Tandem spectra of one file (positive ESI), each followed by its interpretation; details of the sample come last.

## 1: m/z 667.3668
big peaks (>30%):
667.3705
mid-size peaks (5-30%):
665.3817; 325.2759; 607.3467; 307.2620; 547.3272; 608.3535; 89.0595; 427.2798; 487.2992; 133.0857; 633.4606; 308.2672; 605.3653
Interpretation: Mass differences fit C2H4O2 to 607.3467. Low-mass fragments fit 133.0857 C6H13O3+, 89.0595 C4H9O2+. Often a marker: 133.0857 (polyethylene glycol unit), 89.0595 (polyethylene glycol unit); isomers are possible. tR 6.7 min.

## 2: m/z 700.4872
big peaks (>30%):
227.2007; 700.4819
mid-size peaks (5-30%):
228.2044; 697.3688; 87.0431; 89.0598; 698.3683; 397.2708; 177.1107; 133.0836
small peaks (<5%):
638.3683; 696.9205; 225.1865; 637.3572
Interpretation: Tentatively CCCCCCCCCCCC(=O)OCCOCCOCCOCCOCCOCCOCCOCCOCCOCCOC(C)=O or a related isomer (C34H66O13, [M+NH4]+). This scan alone may not settle the call. Estimated probability 0.62. tR 6.7 min.
Candidates for C34H66O13 [M+NH4]+, with the chance of each: CCCCCCCCCCCC(=O)OCCOCCOCCOCCOCCOCCOCCOCCOCCOCCOC(C)=O 62%; CCCCCCCCCCCC(=O)OCCOCCOCCOCCOCCOCCOCCOCCOCCOCCC(=O)OC 3%; none of these 35%
Peak assignments: 87.0431: C4H7O2+; 89.0598: C4H9O2+; 227.2007: C14H27O2+; 700.4819: C34H70NO13+ (precursor)

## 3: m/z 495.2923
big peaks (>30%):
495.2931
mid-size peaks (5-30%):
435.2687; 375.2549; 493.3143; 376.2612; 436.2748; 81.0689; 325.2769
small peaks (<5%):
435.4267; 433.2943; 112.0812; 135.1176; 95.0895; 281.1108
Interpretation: Ion formula probably C25H44NaO8+. tR 6.7 min.

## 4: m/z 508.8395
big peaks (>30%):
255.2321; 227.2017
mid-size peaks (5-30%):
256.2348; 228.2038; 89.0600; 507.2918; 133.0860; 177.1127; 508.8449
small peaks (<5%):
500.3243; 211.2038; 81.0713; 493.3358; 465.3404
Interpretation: Low-mass fragments fit 133.0860 C6H13O3+, 89.0600 C4H9O2+. tR 6.8 min.

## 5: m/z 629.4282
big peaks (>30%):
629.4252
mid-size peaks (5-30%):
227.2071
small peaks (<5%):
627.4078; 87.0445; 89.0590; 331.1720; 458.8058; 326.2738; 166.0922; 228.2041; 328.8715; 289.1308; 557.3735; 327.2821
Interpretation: Ion formula probably C34H61O10+. This scan alone may not settle the call. tR 6.7 min.

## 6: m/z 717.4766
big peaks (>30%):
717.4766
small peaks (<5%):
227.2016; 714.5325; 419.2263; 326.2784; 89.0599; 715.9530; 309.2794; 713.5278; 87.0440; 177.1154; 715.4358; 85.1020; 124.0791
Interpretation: Ion formula probably C38H69O12+. This scan alone may not settle the call. tR 6.7 min.

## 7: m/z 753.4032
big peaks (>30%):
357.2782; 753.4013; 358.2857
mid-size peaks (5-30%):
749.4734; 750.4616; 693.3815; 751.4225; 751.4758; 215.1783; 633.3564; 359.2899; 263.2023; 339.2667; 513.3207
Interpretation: Mass differences fit C2H4O2 to 693.3815. tR 6.7 min.

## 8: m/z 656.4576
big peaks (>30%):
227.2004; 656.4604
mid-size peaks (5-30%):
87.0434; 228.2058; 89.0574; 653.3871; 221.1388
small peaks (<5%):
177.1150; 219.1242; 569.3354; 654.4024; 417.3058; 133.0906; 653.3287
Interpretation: Likely CCCCCCCCCCCC(=O)OCCOCCOCCOCCOCCOCCOCCOCCOCCOC(C)=O or a close isomer (C32H62O12, [M+NH4]+). This scan alone may not settle the call. Estimated probability 0.75. tR 6.8 min.
Candidates for C32H62O12 [M+NH4]+, with the chance of each: CCCCCCCCCCCC(=O)OCCOCCOCCOCCOCCOCCOCCOCCOCCOC(C)=O 75%; none of these 25%
Peak assignments: 87.0434: C4H7O2+; 221.1388: C10H21O5+; 227.2004: C14H27O2+; 656.4604: C32H66NO12+ (precursor)

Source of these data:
Organism or sample type: Homo sapiens
MS platform: maXis impact HD
Extract: 90% ethanol-water
Method: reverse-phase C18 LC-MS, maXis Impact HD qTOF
Material: stool (fecal swab)
Data set: American Gut Phase 1 - Metabolomics
